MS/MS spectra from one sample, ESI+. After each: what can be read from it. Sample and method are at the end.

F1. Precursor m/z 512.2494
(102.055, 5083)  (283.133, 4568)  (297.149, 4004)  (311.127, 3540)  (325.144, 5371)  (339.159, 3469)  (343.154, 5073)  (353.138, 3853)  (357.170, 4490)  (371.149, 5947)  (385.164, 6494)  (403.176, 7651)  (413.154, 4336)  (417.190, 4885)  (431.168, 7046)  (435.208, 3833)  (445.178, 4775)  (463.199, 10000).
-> The ion is C25H38NO10+. Elutes at 553 s.

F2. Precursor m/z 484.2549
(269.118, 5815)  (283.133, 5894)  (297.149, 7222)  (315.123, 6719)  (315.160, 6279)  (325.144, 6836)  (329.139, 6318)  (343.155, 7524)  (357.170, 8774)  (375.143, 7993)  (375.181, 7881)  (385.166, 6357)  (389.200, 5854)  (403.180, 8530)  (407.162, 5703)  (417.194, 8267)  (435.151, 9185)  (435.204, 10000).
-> Best ion formula, uncertain: C24H38NO9+. Another ion of the same compound would help confirm this. Some main peaks are unassigned, so the spectrum may be mixed. Elutes at 555 s.

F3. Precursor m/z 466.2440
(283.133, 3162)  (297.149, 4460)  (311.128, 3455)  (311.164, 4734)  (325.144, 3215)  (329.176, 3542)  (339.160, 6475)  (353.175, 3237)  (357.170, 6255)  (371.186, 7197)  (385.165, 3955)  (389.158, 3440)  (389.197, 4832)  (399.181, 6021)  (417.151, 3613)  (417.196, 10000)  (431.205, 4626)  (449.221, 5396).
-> Likely formula C24H32O8 ([M+NH4]+, ion C24H36NO8+). Elutes at 555 s.

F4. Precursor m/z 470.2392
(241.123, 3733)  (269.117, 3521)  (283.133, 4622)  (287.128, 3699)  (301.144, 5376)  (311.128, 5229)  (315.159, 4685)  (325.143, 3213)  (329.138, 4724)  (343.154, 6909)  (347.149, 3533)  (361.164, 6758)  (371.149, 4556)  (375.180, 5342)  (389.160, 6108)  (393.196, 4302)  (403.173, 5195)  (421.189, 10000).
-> Likely formula C23H32O9 ([M+NH4]+, ion C23H36NO9+). Elutes at 551 s.

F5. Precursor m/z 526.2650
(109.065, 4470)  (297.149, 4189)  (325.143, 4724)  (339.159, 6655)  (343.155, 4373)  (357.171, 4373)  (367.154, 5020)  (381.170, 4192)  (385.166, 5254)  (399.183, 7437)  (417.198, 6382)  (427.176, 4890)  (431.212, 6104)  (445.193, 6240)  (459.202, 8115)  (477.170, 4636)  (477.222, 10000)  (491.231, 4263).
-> The ion is C26H40NO10+. A better scan would help confirm this. Elutes at 555 s.

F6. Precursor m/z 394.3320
(98.097, 1885)[C6H12N+]  (116.107, 1298)[C6H14NO+]  (119.086, 269)[C9H11+]  (156.139, 682)[C9H18NO+]  (167.107, 370)[C10H15O2+]  (174.149, 1846)[C9H20NO2+]  (211.133, 1215)[C12H19O3+]  (285.149, 317)  (299.165, 560)  (317.176, 386)  (327.159, 334)  (331.191, 246)  (345.170, 576)  (359.186, 476)  (376.321, 1282)[C24H42NO2+ loss of H2O]  (377.196, 453)  (377.234, 328)  (394.332, 10000)[C24H44NO3+ (precursor)].
-> Best ion formula, uncertain: C24H44NO3+. Elutes at 556 s.

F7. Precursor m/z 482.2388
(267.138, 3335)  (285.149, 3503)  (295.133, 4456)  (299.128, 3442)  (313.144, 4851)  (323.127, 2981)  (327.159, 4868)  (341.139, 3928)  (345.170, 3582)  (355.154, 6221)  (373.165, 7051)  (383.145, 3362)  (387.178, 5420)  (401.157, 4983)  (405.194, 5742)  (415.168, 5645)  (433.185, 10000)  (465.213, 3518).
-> Likely formula C24H32O9 ([M+NH4]+, ion C24H36NO9+). Elutes at 556 s.

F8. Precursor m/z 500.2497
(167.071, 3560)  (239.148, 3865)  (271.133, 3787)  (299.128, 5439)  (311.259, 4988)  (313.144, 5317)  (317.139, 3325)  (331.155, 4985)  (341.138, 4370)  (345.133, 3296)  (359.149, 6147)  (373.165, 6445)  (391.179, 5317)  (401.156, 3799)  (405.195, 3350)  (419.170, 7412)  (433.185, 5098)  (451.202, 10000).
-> Best ion formula, uncertain: C24H38NO10+. Elutes at 552 s.

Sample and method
Source given for the study: Ocean Environmental Samples
Acquired on: Q Exactive
Sample: method: Q Exactive LC-MS
Title: 220420 PlumesBlooms EnvMetabOrbi
Accession: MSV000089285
